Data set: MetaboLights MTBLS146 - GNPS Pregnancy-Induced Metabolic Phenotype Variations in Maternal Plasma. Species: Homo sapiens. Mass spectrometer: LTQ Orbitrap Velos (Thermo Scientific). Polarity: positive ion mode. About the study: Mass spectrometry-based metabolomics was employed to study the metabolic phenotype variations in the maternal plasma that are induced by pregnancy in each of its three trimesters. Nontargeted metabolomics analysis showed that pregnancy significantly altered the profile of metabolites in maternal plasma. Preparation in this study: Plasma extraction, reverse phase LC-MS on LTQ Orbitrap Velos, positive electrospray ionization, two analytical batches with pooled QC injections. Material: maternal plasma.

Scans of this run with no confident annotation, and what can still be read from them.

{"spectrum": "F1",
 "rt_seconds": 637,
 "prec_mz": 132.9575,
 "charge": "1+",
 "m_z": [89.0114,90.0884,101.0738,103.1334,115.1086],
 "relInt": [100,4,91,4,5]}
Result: Reads as inorganic or metal-containing ion. A better scan would help confirm this.

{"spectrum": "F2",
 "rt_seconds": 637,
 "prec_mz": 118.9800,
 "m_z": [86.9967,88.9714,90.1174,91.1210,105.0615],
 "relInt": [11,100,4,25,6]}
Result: Reads as inorganic or metal-containing ion. A better scan would help confirm this.

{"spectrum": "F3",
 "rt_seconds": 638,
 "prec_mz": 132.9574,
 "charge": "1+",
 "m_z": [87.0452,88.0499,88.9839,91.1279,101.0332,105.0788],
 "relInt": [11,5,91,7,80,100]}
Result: Reads as inorganic or metal-containing ion. A better scan would help confirm this.

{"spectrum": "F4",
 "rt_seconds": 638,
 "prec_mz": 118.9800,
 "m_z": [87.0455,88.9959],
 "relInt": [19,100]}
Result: Reads as inorganic or metal-containing ion. A better scan would help confirm this.

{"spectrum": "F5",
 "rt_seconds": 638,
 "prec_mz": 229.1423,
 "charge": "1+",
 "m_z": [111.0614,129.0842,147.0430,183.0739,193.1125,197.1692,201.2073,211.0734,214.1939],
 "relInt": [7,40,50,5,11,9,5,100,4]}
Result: Best ion formula, uncertain: C12H21O4+. A better scan would help confirm this. Some main peaks are unassigned, so the spectrum may be mixed.

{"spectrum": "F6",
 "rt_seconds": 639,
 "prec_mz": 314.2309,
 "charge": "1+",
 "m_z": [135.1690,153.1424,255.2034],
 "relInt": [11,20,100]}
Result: Best ion formula, uncertain: C17H32NO4+. A better scan would help confirm this. Some main peaks are unassigned, so the spectrum may be mixed.

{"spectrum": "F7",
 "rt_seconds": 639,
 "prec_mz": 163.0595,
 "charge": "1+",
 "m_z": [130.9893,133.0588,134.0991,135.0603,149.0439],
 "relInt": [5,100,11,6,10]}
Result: Best ion formula, uncertain: C6H11O5+. A better scan would help confirm this. Some main peaks are unassigned, so the spectrum may be mixed.

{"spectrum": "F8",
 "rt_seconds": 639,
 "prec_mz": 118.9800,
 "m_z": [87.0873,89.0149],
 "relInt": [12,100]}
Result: Reads as inorganic or metal-containing ion. A better scan would help confirm this.

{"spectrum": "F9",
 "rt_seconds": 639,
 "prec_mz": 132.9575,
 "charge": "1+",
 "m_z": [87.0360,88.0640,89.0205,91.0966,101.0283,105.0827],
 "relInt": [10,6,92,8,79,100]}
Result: Reads as inorganic or metal-containing ion. A better scan would help confirm this.

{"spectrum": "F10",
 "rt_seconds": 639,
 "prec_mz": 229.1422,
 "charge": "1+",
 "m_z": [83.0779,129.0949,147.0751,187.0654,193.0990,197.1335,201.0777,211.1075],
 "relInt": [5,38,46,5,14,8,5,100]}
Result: Best ion formula, uncertain: C12H21O4+. A better scan would help confirm this. Some main peaks are unassigned, so the spectrum may be mixed.

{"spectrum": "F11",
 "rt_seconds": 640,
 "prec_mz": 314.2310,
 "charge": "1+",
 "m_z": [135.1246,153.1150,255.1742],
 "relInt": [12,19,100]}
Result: Best ion formula, uncertain: C17H32NO4+. A better scan would help confirm this. Some main peaks are unassigned, so the spectrum may be mixed.

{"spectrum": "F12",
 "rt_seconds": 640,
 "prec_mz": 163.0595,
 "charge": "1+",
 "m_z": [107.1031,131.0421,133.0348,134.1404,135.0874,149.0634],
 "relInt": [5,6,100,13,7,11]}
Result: Best ion formula, uncertain: C6H11O5+. A better scan would help confirm this. Some main peaks are unassigned, so the spectrum may be mixed.

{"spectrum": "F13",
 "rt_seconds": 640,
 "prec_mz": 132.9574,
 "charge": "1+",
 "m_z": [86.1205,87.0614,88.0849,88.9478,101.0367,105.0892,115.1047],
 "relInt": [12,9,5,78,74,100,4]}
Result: Reads as inorganic or metal-containing ion. A better scan would help confirm this.

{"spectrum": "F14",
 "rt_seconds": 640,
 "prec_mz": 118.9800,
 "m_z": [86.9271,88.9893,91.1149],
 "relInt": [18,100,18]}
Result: Reads as inorganic or metal-containing ion. A better scan would help confirm this.

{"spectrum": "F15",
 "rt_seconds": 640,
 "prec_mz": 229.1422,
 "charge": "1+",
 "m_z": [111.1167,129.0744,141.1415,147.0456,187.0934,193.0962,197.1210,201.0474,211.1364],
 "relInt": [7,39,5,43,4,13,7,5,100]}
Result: Best ion formula, uncertain: C12H21O4+. A better scan would help confirm this. Some main peaks are unassigned, so the spectrum may be mixed.

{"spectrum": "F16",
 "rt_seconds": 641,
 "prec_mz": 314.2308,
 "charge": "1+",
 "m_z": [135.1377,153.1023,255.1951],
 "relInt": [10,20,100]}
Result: Best ion formula, uncertain: C17H32NO4+. A better scan would help confirm this.
Annotated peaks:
m/z 255.1951 C15H27O3+ (loss of C2H5NO)
